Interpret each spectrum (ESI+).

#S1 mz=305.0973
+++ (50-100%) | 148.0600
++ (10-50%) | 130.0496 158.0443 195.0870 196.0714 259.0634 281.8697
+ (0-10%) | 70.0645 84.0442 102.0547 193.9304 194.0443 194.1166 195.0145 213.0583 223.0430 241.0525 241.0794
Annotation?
Ion C11H17N2O8+, likely [M+H]+ of C11H16N2O8; structure open. Confidence 0.89.
Fragment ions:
70.0645 = C4H8N+
102.0547 = C4H8NO2+
130.0496 = C5H8NO3+
148.0600 = C5H10NO4+
158.0443 = C6H8NO4+
194.0443 = C9H8NO4+
195.0870 = C7H15O6+
Ranked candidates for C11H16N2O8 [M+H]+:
spaglumic acid, CC(=O)NC(CC(=O)O)C(=O)NC(CCC(=O)O)C(=O)O: 22%
CC(=O)NC(CC(=O)NC(CCC(=O)O)C(=O)O)C(=O)O: 13%
not listed: 65%

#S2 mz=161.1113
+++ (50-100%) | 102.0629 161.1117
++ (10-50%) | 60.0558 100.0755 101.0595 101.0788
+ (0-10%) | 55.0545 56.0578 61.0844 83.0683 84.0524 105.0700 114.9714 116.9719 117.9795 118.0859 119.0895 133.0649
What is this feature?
By mass alone: 55.0545 C4H7+.

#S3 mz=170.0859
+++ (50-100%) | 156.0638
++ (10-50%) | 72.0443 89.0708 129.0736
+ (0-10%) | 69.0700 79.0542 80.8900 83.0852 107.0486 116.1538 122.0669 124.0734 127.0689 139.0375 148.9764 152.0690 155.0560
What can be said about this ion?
No annotation.

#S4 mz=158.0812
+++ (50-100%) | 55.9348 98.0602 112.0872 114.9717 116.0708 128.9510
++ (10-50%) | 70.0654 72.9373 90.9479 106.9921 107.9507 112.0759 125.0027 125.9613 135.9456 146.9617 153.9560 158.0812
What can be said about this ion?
Tentative composition C7H12NO3+. The call may need more than this one scan. Some main peaks are unassigned, so the spectrum may be mixed.

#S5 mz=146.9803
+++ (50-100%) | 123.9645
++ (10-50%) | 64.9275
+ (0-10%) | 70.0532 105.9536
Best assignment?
Likely inorganic or metal-containing ion. Confidence 0.65.

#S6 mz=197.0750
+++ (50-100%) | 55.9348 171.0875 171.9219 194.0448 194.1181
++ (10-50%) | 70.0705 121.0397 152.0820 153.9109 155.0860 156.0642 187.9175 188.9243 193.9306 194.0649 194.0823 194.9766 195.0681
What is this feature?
No confident match or formula.

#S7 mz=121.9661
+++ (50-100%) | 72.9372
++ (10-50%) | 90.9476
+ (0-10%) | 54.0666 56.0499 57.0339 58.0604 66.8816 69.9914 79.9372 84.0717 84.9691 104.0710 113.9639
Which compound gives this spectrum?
Likely inorganic or metal-containing ion. Confidence 0.65.

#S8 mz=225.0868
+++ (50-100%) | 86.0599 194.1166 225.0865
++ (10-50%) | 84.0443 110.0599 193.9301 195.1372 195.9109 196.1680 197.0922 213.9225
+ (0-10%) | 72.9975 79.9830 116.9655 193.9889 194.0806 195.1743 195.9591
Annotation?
Ion C10H13N2O4+, likely [M+H]+ of C10H12N2O4; structure open.

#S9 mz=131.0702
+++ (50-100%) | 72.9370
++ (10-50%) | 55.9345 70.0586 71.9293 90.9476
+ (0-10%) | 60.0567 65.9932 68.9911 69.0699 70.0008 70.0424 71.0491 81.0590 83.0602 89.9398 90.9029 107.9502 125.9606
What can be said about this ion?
Tentative composition C6H11O3+. The call may need more than this one scan. Some main peaks are unassigned, so the spectrum may be mixed.

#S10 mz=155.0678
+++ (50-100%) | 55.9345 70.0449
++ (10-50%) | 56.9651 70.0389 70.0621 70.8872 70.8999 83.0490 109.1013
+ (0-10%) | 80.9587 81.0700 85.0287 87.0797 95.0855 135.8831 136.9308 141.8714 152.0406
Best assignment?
Tentative composition C6H12NaO3+. The call may need more than this one scan. Some main peaks are unassigned, so the spectrum may be mixed.

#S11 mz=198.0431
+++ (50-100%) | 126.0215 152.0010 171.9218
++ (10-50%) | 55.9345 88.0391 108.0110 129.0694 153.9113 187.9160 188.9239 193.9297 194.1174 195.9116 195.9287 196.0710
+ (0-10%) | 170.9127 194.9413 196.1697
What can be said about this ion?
Mass differences fit C2H6O to 152.0010. By mass alone: 88.0391 C3H6NO2+.

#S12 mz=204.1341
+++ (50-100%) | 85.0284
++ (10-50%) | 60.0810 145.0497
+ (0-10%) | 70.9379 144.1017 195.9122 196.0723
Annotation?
Tentative composition C8H18N3O3+. Confidence 0.58.
Fragment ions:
60.0810 = C3H10N+
85.0284 = C4H5O2+

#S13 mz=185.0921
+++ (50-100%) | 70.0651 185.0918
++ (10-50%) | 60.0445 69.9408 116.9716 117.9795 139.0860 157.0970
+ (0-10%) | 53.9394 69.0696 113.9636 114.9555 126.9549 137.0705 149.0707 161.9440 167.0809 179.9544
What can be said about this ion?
Tentatively O=C1NC(CO)C(=O)N2CCCC12 or a related isomer (C8H12N2O3, [M+H]+). Confidence 0.60.
Fragment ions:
60.0445 = C2H6NO+
70.0651 = C4H8N+
139.0860 = C7H11N2O+ loss of CH2O2
157.0970 = C7H13N2O2+ loss of CO
167.0809 = C8H11N2O2+ loss of H2O
185.0918 = C8H13N2O3+ (precursor)
Ranked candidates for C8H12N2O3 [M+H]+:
O=C1NC(CO)C(=O)N2CCCC12: 60%
O=C1C(CO)NC(=O)N2CCCC12: 6%
not listed: 34%

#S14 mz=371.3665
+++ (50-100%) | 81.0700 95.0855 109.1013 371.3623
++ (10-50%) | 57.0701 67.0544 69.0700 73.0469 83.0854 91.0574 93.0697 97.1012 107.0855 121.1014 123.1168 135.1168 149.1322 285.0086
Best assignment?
Formula candidates: C27H47+ (score 0.65, explains 87%). Under C27H47+: fragments: 149.1322 C11H17+, 135.1168 C10H15+, 123.1168 C9H15+, 121.1014 C9H13+, 109.1013 C8H13+, 107.0855 C8H11+, 97.1012 C7H13+, 95.0855 C7H11+, 93.0697 C7H9+, 83.0854 C6H11+, 81.0700 C6H9+, 69.0700 C5H9+, 67.0544 C5H7+, 57.0701 C4H9+.

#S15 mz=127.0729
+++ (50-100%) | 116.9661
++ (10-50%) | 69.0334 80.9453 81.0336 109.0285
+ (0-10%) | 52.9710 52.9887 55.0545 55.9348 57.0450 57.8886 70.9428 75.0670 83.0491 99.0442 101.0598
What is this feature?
By mass alone: 83.0491 C5H7O+, 81.0336 C5H5O+, 69.0334 C4H5O+, 55.0545 C4H7+.

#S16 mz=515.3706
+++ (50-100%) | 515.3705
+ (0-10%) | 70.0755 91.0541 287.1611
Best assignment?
Tentative composition C30H52NaO5+. Confidence 0.56.
Fragment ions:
91.0541 = C7H7+
287.1611 = C16H24NaO3+
515.3705 = C30H52NaO5+ (precursor)

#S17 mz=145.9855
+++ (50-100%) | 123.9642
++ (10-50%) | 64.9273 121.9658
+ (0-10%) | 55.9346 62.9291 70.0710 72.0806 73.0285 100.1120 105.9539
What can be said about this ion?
Likely inorganic or metal-containing ion. Confidence 0.80.

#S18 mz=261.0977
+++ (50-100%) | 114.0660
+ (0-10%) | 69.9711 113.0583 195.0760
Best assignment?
Tentative composition C12H13N4O3+. Confidence 0.68.
Fragment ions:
114.0660 = C4H8N3O+

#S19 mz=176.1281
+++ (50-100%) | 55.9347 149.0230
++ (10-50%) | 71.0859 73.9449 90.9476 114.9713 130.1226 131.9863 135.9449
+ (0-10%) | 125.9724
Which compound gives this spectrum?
Ion C8H18NO3+, likely [M+H]+ of C8H17NO3; structure open. Some main peaks are unassigned, so the spectrum may be mixed.

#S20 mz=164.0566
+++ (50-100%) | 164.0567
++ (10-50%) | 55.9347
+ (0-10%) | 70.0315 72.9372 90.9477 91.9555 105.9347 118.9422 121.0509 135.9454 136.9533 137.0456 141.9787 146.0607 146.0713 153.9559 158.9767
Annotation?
Mass differences fit HCN to 137.0456, HNCO to 121.0509. By mass alone: 137.0456 C5H5N4O+, 121.0509 C5H5N4+.

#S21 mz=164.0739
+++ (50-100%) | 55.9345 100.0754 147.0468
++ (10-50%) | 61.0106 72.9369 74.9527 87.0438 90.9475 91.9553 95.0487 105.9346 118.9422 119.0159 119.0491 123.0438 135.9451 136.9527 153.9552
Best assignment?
The ion is C6H14NO2S+. Some main peaks are unassigned, so the spectrum may be mixed.

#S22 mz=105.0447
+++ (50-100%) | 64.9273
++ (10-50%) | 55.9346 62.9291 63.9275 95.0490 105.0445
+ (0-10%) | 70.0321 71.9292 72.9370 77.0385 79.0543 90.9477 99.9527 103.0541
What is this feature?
No annotation.

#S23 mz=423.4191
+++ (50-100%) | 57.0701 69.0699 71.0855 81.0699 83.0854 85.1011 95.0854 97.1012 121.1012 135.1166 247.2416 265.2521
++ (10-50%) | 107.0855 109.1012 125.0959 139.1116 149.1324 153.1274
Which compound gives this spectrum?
Ion C28H55O2+, likely [M+H]+ of C28H54O2; structure open. Confidence 0.82.
Fragment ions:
57.0701 = C4H9+
69.0699 = C5H9+
71.0855 = C5H11+
81.0699 = C6H9+
83.0854 = C6H11+
85.1011 = C6H13+
95.0854 = C7H11+
97.1012 = C7H13+
107.0855 = C8H11+
109.1012 = C8H13+
121.1012 = C9H13+
125.0959 = C8H13O+
135.1166 = C10H15+
139.1116 = C9H15O+
149.1324 = C11H17+
153.1274 = C10H17O+
265.2521 = C18H33O+

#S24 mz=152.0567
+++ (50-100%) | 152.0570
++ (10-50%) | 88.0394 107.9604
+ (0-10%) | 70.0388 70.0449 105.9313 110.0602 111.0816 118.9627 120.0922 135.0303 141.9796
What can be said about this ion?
By mass alone: 135.0303 C5H3N4O+, 110.0602 C6H8NO+, 88.0394 C3H6NO2+.

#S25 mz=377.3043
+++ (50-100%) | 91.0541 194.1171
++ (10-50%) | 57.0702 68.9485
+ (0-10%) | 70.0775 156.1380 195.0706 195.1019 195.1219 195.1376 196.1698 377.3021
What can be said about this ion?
Tentative composition C24H41O3+. Confidence 0.70.
Fragment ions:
57.0702 = C4H9+
91.0541 = C7H7+
195.1019 = C11H15O3+
377.3021 = C24H41O3+ (precursor)
